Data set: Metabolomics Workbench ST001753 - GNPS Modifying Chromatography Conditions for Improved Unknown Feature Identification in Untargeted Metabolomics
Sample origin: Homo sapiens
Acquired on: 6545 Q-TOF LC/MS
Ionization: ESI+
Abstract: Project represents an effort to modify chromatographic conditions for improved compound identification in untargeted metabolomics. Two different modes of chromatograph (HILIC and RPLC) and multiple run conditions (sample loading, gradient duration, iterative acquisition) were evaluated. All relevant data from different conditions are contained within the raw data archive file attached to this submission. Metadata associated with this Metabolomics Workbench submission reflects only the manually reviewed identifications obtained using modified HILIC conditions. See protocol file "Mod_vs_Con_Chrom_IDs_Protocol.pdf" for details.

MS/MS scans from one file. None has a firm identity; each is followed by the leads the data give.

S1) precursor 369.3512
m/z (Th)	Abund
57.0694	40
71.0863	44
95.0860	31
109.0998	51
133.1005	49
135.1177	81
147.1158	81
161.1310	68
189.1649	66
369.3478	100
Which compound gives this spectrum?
Fragments with one fitting formula: 133.1005 C10H13+, 57.0694 C4H9+.

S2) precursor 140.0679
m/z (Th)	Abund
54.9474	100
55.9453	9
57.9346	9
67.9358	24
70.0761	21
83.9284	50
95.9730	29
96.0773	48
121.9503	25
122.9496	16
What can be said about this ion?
Tentative composition C5H11NNaO2+. The call may need more than this one scan. Some main peaks are unassigned, so the spectrum may be mixed.

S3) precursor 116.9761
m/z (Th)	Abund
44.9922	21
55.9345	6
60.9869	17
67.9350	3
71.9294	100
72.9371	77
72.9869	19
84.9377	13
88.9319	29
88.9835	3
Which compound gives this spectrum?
Likely inorganic or metal-containing ion. (p = 0.80)

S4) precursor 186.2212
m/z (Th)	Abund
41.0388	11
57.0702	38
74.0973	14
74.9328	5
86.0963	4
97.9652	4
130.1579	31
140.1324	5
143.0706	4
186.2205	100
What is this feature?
Tentative composition C12H28N+. The call may need more than this one scan. (p = 0.84).
Fragment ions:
186.2205 = C12H28N+ (precursor)
130.1579 = C8H20N+ (loss of C4H8)
86.0963 = C5H12N+ (loss of C7H16)
57.0702 = C4H9+ (loss of C8H19N)
41.0388 = C3H5+ (loss of C9H23N)

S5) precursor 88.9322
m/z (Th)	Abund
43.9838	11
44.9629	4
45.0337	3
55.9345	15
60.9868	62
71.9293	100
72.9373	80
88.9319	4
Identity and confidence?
Likely inorganic or metal-containing ion. (p = 0.80)

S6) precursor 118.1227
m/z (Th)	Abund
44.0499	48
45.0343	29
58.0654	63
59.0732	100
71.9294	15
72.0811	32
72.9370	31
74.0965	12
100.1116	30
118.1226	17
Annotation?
[M+H]+ of C6H15NO, probably N,N-Diethylethanolamine, CCN(CC)CCO. Class: Organonitrogen compounds. (p = 0.79).
Fragment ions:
118.1226 = C6H16NO+ (precursor)
100.1116 = C6H14N+ (loss of H2O)
74.0965 = C4H12N+ (loss of C2H4O)
72.0811 = C4H10N+ (loss of C2H6O)
58.0654 = C3H8N+ (loss of C3H8O)
45.0343 = C2H5O+ (loss of C4H11N)
44.0499 = C2H6N+ (loss of C4H10O)
Possible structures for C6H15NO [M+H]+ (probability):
N,N-Diethylethanolamine, CCN(CC)CCO, p=79%
none of these, p=21%

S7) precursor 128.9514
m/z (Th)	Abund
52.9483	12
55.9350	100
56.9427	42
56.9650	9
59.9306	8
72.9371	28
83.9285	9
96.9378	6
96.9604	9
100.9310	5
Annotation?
Likely inorganic or metal-containing ion. (p = 0.80)

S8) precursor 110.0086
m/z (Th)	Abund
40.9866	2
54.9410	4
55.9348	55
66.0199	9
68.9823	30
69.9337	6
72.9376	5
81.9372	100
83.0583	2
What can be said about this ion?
Likely inorganic or metal-containing ion. (p = 0.80)
